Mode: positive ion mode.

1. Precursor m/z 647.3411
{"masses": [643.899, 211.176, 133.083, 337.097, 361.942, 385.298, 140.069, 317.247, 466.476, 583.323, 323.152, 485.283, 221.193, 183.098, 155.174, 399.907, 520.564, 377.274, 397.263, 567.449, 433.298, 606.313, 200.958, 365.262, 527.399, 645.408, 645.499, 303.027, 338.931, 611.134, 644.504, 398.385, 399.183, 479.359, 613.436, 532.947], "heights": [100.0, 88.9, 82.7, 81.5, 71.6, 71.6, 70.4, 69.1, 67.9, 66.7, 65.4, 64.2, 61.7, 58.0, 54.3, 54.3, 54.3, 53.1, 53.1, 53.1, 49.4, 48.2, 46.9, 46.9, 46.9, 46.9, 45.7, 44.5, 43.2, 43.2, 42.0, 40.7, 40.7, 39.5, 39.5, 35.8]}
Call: Neutral losses: CH2O2 + H2O to 583.323, C6H10O5 to 485.283. No formula scored well. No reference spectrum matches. RT = 7.3 min

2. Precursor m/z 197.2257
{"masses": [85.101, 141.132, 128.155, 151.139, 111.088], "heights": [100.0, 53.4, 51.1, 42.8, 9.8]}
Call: Best ion formula, uncertain: C14H29+. RT = 7.5 min.
Annotated peaks: 85.101 = C6H13+ (loss of C8H16)

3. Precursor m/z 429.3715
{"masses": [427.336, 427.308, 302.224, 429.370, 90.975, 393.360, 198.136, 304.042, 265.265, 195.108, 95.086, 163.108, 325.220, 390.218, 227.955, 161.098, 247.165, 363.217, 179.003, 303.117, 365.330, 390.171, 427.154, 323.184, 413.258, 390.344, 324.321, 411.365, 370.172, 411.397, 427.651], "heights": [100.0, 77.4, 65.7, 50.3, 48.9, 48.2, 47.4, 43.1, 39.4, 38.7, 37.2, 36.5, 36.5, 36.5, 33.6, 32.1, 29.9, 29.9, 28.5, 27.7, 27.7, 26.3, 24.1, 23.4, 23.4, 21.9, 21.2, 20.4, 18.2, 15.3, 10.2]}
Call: Best ion formula, uncertain: C29H49O2+. This spectrum alone may not be enough to confirm it. Much of the strong signal is not assigned to this ion. RT = 7.9 min

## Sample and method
Source: Homo sapiens
Acquired on: maXis
This injection: treatment: personal products before study; material: skin swab, Armpit; time: week 0.5; clinical group: healthy; method: C18 positive ESI, maXis Q-TOF
Data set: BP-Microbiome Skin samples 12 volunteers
